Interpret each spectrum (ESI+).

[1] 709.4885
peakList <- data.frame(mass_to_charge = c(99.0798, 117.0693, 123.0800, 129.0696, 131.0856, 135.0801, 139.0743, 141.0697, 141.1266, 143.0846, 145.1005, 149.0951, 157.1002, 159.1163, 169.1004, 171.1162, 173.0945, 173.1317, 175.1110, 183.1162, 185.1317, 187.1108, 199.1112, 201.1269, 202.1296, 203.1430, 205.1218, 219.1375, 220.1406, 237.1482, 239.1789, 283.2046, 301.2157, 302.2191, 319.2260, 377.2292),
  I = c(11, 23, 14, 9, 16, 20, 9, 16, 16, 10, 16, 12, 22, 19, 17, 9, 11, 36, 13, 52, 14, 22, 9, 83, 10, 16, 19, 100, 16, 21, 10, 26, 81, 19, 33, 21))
Tentative composition C40H69O10+. Retention time: 5.7 min.
Peaks:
  m/z 319.2260 C20H31O3+
  m/z 301.2157 C20H29O2+
  m/z 283.2046 C20H27O+
  m/z 239.1789 C18H23+
  m/z 237.1482 C14H21O3+
  m/z 219.1375 C14H19O2+
  m/z 205.1218 C13H17O2+
  m/z 203.1430 C14H19O+
  m/z 201.1269 C14H17O+
  m/z 199.1112 C14H15O+
  m/z 187.1108 C13H15O+
  m/z 185.1317 C14H17+
  m/z 183.1162 C14H15+
  m/z 175.1110 C12H15O+
  m/z 173.1317 C13H17+
  m/z 171.1162 C13H15+
  m/z 169.1004 C13H13+
  m/z 159.1163 C12H15+
  m/z 157.1002 C12H13+
  m/z 149.0951 C10H13O+
  m/z 145.1005 C11H13+
  m/z 143.0846 C11H11+
  m/z 141.1266 C9H17O+
  m/z 141.0697 C11H9+
  m/z 139.0743 C8H11O2+
  m/z 135.0801 C9H11O+
  m/z 131.0856 C10H11+
  m/z 129.0696 C10H9+
  m/z 123.0800 C8H11O+
  m/z 117.0693 C9H9+
  m/z 99.0798 C6H11O+

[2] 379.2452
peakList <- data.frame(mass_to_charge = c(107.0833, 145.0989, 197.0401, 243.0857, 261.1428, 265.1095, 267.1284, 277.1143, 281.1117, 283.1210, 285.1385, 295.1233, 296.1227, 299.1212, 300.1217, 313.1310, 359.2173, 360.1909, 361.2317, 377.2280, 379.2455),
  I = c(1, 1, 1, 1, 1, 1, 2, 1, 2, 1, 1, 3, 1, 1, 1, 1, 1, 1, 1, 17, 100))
C20H36NaO5+; most likely C20H36O5 as [M+Na]+. No structure assigned. Retention time: 5.8 min.

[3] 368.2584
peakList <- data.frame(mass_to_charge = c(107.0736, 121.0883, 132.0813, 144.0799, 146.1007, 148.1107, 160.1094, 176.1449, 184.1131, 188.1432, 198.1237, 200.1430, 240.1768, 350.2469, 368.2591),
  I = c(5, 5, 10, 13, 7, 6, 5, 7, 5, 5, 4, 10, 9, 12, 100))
Tentative composition C24H34NO2+. Retention time: 5.9 min.
Peaks:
  m/z 368.2591 C24H34NO2+ precursor
  m/z 350.2469 C24H32NO+ (H2O lost)
  m/z 200.1430 C14H18N+ (C10H16O2 lost)
  m/z 188.1432 C13H18N+ (C11H16O2 lost)
  m/z 148.1107 C10H14N+
  m/z 144.0799 C10H10N+
  m/z 132.0813 C9H10N+
  m/z 121.0883 C8H11N+•
  m/z 107.0736 C7H9N+•

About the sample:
Source given for the study: food metagenome
Instrument: maXis
Setting: food
Method: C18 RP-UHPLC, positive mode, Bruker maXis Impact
Food type: Lizard
Material: lizard
Extract: ethanol
Study: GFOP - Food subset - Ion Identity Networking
